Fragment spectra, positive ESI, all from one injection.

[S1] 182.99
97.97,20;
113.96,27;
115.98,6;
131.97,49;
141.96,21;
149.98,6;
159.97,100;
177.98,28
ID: Likely inorganic or metal-containing ion. A better scan would help confirm this. Estimated probability 0.73. RT 34 s.

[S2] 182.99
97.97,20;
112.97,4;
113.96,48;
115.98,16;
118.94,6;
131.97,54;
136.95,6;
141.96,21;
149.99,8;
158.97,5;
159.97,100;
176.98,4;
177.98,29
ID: Likely inorganic or metal-containing ion. A better scan would help confirm this. Estimated probability 0.67. RT 35 s.

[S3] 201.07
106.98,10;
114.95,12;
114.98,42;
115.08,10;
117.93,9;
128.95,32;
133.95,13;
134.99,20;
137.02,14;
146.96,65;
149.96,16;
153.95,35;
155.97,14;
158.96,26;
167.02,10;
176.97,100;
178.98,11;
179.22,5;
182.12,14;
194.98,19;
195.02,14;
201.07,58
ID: Likely inorganic or metal-containing ion. A better scan would help confirm this. Estimated probability 0.76. RT 41 s.

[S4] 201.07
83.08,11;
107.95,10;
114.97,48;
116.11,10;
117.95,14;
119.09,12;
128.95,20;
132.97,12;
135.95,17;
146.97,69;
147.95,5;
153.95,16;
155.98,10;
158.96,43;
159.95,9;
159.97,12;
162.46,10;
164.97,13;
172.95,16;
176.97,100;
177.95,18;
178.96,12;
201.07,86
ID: Likely inorganic or metal-containing ion. A better scan would help confirm this. Estimated probability 0.77. RT 44 s.

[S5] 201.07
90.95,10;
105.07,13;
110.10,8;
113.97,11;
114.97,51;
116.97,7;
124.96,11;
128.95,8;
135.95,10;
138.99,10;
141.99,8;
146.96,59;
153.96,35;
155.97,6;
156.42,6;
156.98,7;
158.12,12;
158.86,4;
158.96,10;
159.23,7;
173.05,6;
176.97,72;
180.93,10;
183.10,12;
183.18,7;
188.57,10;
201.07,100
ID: Likely inorganic or metal-containing ion. A better scan would help confirm this. Estimated probability 0.55. RT 45 s.

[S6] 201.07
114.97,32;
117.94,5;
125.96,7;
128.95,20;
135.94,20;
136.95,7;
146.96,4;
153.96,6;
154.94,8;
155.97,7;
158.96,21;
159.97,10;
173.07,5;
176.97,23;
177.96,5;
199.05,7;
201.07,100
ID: Likely inorganic or metal-containing ion. A better scan would help confirm this. Estimated probability 0.59. RT 46 s.

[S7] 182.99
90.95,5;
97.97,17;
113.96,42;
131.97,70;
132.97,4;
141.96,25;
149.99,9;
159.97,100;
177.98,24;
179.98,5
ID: Likely inorganic or metal-containing ion. A better scan would help confirm this. Estimated probability 0.59. RT 65 s.

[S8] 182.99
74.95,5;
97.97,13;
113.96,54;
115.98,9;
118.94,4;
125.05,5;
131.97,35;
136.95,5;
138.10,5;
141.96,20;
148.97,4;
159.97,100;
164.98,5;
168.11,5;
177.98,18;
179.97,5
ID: Likely inorganic or metal-containing ion. A better scan would help confirm this. Estimated probability 0.77. RT 66 s.

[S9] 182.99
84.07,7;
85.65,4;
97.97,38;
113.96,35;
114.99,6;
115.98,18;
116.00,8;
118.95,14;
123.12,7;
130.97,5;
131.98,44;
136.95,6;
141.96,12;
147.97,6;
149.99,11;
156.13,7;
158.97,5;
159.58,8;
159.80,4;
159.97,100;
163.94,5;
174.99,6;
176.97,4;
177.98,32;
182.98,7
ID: Likely inorganic or metal-containing ion. A better scan would help confirm this. Estimated probability 0.68. RT 70 s.

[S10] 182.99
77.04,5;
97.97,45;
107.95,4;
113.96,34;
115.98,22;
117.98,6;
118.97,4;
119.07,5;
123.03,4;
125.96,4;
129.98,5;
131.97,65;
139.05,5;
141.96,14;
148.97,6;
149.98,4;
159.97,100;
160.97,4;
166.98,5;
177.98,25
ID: Likely inorganic or metal-containing ion. A better scan would help confirm this. Estimated probability 0.70. RT 72 s.

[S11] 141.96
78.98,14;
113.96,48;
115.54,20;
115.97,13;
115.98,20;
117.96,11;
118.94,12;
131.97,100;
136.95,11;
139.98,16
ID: Likely inorganic or metal-containing ion. A better scan would help confirm this. Estimated probability 0.67. RT 77 s.

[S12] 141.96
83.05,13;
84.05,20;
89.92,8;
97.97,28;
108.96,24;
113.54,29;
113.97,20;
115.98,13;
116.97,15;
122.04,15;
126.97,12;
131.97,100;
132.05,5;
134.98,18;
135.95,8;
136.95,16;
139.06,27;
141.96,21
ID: Likely inorganic or metal-containing ion. A better scan would help confirm this. Estimated probability 0.74. RT 78 s.

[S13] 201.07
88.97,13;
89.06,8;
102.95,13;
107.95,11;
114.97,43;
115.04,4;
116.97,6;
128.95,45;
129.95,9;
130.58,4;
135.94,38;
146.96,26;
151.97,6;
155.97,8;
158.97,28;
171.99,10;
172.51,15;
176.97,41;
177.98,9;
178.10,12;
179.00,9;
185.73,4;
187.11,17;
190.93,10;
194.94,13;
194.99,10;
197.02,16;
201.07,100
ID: Likely inorganic or metal-containing ion. A better scan would help confirm this. Estimated probability 0.70. RT 82 s.

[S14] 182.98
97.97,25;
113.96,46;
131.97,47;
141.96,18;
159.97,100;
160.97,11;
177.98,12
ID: Likely inorganic or metal-containing ion. A better scan would help confirm this. Estimated probability 0.58. RT 83 s.

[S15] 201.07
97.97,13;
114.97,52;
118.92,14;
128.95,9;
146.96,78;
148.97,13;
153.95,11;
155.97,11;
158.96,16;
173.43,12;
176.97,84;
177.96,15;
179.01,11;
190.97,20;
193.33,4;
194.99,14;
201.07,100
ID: Likely inorganic or metal-containing ion. A better scan would help confirm this. Estimated probability 0.74. RT 83 s.

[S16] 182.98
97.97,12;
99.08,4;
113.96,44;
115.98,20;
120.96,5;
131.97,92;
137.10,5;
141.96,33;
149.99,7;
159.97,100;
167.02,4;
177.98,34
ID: Likely inorganic or metal-containing ion. A better scan would help confirm this. Estimated probability 0.75. RT 86 s.

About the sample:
Acquired on: maXis
Method: RP C18 LC-MS/MS positive, maXis qTOF
Run type: blank
Data set: AMG 500 antibiotics 09222016
Tags: Fecal, American Gut, antibiotic
MassIVE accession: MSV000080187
